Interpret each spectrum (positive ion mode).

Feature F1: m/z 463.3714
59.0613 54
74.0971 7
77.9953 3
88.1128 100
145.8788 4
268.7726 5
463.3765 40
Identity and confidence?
Ranked ion formulas (unconfirmed): C28H51N2OS+ 0.28. By mass alone: 88.1128 C5H14N+, 74.0971 C4H12N+, 59.0613 C2H7N2+. RT 1.2 min.

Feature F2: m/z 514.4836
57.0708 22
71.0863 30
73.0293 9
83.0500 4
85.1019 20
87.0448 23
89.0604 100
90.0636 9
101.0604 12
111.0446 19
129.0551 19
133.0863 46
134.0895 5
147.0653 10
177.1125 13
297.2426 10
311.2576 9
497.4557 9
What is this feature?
Best ion formula, uncertain: C31H64NO4+. Estimated probability 0.56. RT 1.5 min.
Assigned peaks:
- 497.4557 C31H61O4+ loss of NH3
- 147.0653 C6H11O4+
- 129.0551 C6H9O3+
- 111.0446 C6H7O2+
- 101.0604 C5H9O2+
- 87.0448 C4H7O2+
- 85.1019 C6H13+
- 83.0500 C5H7O+
- 73.0293 C3H5O2+
- 71.0863 C5H11+
- 57.0708 C4H9+

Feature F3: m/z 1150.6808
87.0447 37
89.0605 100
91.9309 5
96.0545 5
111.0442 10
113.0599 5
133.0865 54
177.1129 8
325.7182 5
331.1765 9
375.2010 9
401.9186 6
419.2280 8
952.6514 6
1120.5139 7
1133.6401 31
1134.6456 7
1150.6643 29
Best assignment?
By mass alone: 89.0605 C4H9O2+, 87.0447 C4H7O2+. RT 1.5 min.

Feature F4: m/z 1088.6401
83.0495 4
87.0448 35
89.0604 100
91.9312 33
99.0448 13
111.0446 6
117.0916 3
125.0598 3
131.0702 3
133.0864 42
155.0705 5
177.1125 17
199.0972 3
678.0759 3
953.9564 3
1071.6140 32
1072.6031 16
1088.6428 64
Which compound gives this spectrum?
Neutral losses: NH3 to 1071.6140. By mass alone: 89.0604 C4H9O2+, 87.0448 C4H7O2+. RT 1.6 min.

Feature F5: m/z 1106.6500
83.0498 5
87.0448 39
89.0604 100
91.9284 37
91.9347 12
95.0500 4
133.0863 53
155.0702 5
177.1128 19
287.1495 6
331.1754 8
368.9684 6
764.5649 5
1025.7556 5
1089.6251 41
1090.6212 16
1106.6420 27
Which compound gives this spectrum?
Neutral losses: NH3 to 1089.6251. By mass alone: 89.0604 C4H9O2+, 87.0448 C4H7O2+. RT 1.6 min.

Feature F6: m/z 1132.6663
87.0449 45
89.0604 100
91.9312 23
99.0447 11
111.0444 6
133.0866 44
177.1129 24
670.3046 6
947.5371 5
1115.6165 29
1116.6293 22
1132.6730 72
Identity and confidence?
By mass alone: 89.0604 C4H9O2+, 87.0449 C4H7O2+. RT 1.6 min.

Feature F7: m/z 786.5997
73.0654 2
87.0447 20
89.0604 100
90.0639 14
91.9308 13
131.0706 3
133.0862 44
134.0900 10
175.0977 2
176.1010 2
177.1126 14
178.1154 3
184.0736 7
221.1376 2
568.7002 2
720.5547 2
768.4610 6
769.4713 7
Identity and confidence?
Best ion formula, uncertain: C44H85NO8P+. Estimated probability 0.66. RT 1.6 min.
Assigned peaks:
- 184.0736 C5H15NO4P+
- 87.0447 C4H7O2+

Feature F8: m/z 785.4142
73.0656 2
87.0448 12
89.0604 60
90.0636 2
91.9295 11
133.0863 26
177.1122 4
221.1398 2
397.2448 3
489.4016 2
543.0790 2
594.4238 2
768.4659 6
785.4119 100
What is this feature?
By mass alone: 89.0604 C4H9O2+, 87.0448 C4H7O2+. RT 1.7 min.

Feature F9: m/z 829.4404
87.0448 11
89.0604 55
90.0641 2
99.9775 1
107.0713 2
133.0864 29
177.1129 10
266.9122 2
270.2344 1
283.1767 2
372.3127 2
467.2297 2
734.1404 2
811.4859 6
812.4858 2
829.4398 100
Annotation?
By mass alone: 89.0604 C4H9O2+, 87.0448 C4H7O2+. RT 1.7 min.

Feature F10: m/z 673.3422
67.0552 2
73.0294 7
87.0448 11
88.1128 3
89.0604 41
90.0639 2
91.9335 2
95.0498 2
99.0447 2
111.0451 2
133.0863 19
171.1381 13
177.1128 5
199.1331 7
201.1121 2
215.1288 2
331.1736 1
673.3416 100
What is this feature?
Tentatively HO-PEG14-OH, OCCOCCOCCOCCOCCOCCOCCOCCOCCOCCOCCOCCOCCOCCO (C28H58O15, [M+K]+). This ion alone may not settle the call. Estimated probability 0.58. RT 1.7 min.
Assigned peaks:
- 673.3416 C28H58KO15+ precursor
- 215.1288 C11H19O4+
- 201.1121 C10H17O4+
- 199.1331 C11H19O3+
- 177.1128 C8H17O4+
- 171.1381 C10H19O2+
- 133.0863 C6H13O3+
- 111.0451 C6H7O2+
- 99.0447 C5H7O2+
- 95.0498 C6H7O+
- 89.0604 C4H9O2+
- 87.0448 C4H7O2+
- 73.0294 C3H5O2+

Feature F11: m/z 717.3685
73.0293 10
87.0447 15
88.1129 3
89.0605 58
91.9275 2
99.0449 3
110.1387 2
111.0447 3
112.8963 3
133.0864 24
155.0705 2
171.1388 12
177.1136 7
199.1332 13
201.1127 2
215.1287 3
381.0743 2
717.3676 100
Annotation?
Ranked ion formulas (unconfirmed): C35H57O15+ 0.25. By mass alone: 89.0605 C4H9O2+, 88.1129 C5H14N+, 87.0447 C4H7O2+, 73.0293 C3H5O2+. RT 1.7 min.

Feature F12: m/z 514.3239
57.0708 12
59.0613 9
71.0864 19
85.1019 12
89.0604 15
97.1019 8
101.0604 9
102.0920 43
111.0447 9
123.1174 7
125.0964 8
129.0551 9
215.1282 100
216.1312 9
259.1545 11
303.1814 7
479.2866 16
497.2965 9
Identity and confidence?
Ranked ion formulas (unconfirmed): C24H44N5O7+ 0.39. Neutral losses: H2O + NH3 to 479.2866. By mass alone: 123.1174 C9H15+, 97.1019 C7H13+, 89.0604 C4H9O2+, 85.1019 C6H13+, 71.0864 C5H11+, 59.0613 C2H7N2+, 57.0708 C4H9+. RT 1.7 min.

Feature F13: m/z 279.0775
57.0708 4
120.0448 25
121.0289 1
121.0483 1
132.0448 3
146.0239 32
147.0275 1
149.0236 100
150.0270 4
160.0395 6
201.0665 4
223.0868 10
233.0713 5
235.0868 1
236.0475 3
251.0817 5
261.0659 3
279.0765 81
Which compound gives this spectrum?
Best ion formula, uncertain: C16H11N2O3+. Estimated probability 0.55. RT 1.8 min.
Assigned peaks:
- 279.0765 C16H11N2O3+ precursor
- 251.0817 C15H11N2O2+ loss of CO
- 233.0713 C15H9N2O+ loss of CH2O2
- 223.0868 C14H11N2O+ loss of C2O2
- 160.0395 C9H6NO2+ loss of C7H5NO
- 149.0236 C8H5O3+ loss of C8H6N2
- 120.0448 C7H6NO+ loss of C9H5NO2

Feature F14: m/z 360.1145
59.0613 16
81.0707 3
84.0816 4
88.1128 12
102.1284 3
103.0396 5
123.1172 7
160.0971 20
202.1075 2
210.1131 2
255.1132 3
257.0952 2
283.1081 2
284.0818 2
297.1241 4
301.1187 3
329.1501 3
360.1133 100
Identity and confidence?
By mass alone: 123.1172 C9H15+, 103.0396 C4H7O3+, 102.1284 C6H16N+, 88.1128 C5H14N+, 84.0816 C5H10N+, 81.0707 C6H9+, 59.0613 C2H7N2+. RT 1.8 min.

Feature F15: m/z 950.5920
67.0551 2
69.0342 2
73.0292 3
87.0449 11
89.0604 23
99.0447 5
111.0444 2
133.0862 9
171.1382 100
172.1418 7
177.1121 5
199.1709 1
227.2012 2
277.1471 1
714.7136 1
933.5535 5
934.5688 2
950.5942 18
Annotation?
By mass alone: 89.0604 C4H9O2+, 87.0449 C4H7O2+. RT 1.9 min.

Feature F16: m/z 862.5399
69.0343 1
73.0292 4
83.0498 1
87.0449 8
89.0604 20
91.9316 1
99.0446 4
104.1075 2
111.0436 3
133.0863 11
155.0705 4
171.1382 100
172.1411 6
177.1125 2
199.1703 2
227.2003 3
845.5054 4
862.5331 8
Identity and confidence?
By mass alone: 89.0604 C4H9O2+, 87.0449 C4H7O2+. RT 1.9 min.

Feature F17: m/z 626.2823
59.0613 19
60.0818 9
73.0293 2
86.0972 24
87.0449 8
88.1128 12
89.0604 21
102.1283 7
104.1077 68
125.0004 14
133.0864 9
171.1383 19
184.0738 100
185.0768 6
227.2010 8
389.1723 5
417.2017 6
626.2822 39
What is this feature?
Ranked ion formulas (unconfirmed): C31H40N5O9+ 0.08. By mass alone: 104.1077 C5H14NO+, 102.1283 C6H16N+, 89.0604 C4H9O2+, 88.1128 C5H14N+, 87.0449 C4H7O2+, 86.0972 C5H12N+, 60.0818 C3H10N+, 59.0613 C2H7N2+. RT 1.9 min.

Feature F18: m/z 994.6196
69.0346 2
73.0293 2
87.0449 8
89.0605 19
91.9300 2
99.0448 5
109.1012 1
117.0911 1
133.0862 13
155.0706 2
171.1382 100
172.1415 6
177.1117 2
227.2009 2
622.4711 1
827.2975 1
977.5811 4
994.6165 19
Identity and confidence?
By mass alone: 89.0605 C4H9O2+, 87.0449 C4H7O2+. RT 1.9 min.

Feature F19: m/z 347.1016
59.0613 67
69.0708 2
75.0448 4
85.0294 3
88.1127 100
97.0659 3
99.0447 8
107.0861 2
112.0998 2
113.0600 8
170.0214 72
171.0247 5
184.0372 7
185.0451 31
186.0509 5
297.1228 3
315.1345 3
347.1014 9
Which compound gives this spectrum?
By mass alone: 88.1127 C5H14N+, 59.0613 C2H7N2+. RT 1.9 min.

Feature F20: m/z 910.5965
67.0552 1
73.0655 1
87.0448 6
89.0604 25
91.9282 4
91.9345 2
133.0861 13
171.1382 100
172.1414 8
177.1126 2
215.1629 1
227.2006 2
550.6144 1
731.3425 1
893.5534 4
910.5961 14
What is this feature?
Best ion formula, uncertain: C42H88NO19+. Estimated probability 0.65. RT 2.0 min.
Candidates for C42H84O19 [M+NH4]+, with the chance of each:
- CCCCCCCC(=O)OCCOCCOCCOCCOCCOCCOCCOCCOCCOCCOCCOCCOCCOCCOCCOCCOCCO 24%
- CCCCC(CC)C(=O)OCCOCCOCCOCCOCCOCCOCCOCCOCCOCCOCCOCCOCCOCCOCCOCCOCCO (in silico) 4%
- something else 72%
Assigned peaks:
- 910.5961 C42H88NO19+ precursor
- 171.1382 C10H19O2+
- 133.0861 C6H13O3+
- 89.0604 C4H9O2+
- 87.0448 C4H7O2+

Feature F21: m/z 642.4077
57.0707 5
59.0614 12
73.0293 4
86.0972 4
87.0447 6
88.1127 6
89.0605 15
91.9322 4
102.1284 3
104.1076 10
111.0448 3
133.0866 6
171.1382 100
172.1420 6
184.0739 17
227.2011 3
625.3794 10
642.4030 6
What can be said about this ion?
Ranked ion formulas (unconfirmed): C31H56N5O9+ 0.15. By mass alone: 104.1076 C5H14NO+, 89.0605 C4H9O2+, 88.1127 C5H14N+, 87.0447 C4H7O2+, 59.0614 C2H7N2+, 57.0707 C4H9+. RT 2.0 min.

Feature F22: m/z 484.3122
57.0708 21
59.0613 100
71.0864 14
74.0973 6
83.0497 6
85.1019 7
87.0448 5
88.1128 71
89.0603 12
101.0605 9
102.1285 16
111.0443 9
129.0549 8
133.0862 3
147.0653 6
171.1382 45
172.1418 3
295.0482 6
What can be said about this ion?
By mass alone: 102.1285 C6H16N+, 89.0603 C4H9O2+, 88.1128 C5H14N+, 87.0448 C4H7O2+, 85.1019 C6H13+, 74.0973 C4H12N+, 71.0864 C5H11+, 59.0613 C2H7N2+, 57.0708 C4H9+. RT 2.0 min.

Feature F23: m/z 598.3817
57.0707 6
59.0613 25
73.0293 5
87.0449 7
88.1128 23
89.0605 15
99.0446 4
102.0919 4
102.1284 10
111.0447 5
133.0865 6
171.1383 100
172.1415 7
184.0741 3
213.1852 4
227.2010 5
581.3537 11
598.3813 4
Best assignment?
Ranked ion formulas (unconfirmed): C29H52N5O8+ 0.23; C34H52N3O6+ 0.09. By mass alone: 102.1284 C6H16N+, 89.0605 C4H9O2+, 88.1128 C5H14N+, 87.0449 C4H7O2+, 73.0293 C3H5O2+, 59.0613 C2H7N2+, 57.0707 C4H9+. RT 2.1 min.

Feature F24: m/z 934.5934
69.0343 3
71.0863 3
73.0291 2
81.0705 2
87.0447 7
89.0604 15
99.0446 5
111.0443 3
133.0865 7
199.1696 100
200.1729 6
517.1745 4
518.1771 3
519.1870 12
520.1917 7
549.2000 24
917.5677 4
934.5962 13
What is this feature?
By mass alone: 89.0604 C4H9O2+, 87.0447 C4H7O2+. RT 2.2 min.

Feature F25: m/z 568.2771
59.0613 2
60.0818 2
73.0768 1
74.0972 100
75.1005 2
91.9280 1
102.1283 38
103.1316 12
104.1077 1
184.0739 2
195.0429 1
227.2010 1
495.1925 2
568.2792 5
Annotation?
By mass alone: 102.1283 C6H16N+, 74.0972 C4H12N+. RT 2.2 min.

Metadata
Source: Homo sapiens
MS platform: Q-Exactive
Preparation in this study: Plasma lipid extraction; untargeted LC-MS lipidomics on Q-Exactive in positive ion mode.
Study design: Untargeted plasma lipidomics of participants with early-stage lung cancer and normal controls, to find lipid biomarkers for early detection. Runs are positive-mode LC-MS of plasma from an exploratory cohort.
Clinical group: normal control
Material: plasma
Method: positive mode LC-MS, Q-Exactive
Data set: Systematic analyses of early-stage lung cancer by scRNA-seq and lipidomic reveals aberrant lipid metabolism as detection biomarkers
